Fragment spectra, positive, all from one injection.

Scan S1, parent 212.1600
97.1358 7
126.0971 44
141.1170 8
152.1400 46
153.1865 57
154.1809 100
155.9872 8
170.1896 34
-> Losses from the precursor: C2H4O2 to 152.1400. It comes off at 87.2 min.

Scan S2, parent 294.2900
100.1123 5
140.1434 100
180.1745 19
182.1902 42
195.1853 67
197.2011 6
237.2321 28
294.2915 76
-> Likely formula C18H35N3 ([M+H]+, ion C18H36N3+). (p = 0.87). It comes off at 87.4 min.

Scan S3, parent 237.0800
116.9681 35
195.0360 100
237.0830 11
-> Likely calcium adduct ion: CaC8H21O3S+. (p = 0.93). It comes off at 87.4 min.

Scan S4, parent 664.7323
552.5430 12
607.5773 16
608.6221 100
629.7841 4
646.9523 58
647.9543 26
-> Likely inorganic or metal-containing ion. (p = 0.80). It comes off at 87.5 min.

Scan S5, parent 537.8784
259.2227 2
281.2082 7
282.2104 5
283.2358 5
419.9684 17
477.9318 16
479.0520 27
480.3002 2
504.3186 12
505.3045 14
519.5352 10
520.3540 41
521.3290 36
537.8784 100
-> Likely inorganic or metal-containing ion. This scan alone may not settle the call. (p = 0.78). It comes off at 87.7 min.

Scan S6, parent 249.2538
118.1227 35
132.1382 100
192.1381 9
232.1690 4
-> Fragments with one fitting formula: 132.1382 C7H18NO+, 118.1227 C6H16NO+. It comes off at 87.8 min.

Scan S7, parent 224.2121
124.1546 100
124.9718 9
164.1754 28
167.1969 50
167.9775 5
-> The ion is C13H26N3+. This scan alone may not settle the call. Much of the strong signal is not assigned to this ion. It comes off at 87.8 min.

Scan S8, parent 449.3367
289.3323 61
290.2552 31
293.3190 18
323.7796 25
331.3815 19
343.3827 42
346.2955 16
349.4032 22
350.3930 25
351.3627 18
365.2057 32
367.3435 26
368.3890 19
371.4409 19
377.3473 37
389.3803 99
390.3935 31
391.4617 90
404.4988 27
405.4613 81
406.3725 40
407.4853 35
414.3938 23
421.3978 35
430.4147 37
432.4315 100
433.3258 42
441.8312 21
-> Ion formula probably C26H45N2O4+. This scan alone may not settle the call. It comes off at 87.9 min.

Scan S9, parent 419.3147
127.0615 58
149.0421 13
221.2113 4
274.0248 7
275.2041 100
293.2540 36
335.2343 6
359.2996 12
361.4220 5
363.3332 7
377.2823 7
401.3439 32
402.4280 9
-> Ion formula probably C26H43O4+. This scan alone may not settle the call. Much of the strong signal is not assigned to this ion. It comes off at 87.9 min.

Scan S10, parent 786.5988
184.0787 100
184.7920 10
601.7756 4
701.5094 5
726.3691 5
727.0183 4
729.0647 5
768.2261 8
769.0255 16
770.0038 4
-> Ion formula probably C44H85NO8P+. Much of the strong signal is not assigned to this ion. It comes off at 88.0 min.

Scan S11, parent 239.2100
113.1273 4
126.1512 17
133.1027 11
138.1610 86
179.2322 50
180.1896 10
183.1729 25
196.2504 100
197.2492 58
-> The ion is C14H27N2O+. This scan alone may not settle the call. Much of the strong signal is not assigned to this ion. It comes off at 88.0 min.

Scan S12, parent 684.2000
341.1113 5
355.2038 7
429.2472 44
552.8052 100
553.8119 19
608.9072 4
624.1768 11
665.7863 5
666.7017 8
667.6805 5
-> Likely siloxane background ion. This scan alone may not settle the call. (p = 0.93). It comes off at 88.1 min.

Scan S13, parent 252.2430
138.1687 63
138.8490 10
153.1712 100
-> The ion is C15H30N3+. This scan alone may not settle the call. Much of the strong signal is not assigned to this ion. It comes off at 88.3 min.

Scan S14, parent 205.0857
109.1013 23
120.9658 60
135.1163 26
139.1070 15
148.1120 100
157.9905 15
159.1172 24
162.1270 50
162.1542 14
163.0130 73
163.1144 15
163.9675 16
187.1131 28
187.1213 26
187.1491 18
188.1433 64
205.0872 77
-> Ion formula probably C12H13O3+. This scan alone may not settle the call. It comes off at 88.4 min.

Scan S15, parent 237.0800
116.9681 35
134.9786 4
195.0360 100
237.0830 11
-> Likely calcium adduct ion: CaC8H21O3S+. (p = 0.93). It comes off at 88.5 min.

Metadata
Species: Homo sapiens
MS platform: LTQ Orbitrap Velos
Method: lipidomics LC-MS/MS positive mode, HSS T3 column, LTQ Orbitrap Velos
Treatment: mock infection
Material: primary human airway epithelial cells
Time: 12 h
Study: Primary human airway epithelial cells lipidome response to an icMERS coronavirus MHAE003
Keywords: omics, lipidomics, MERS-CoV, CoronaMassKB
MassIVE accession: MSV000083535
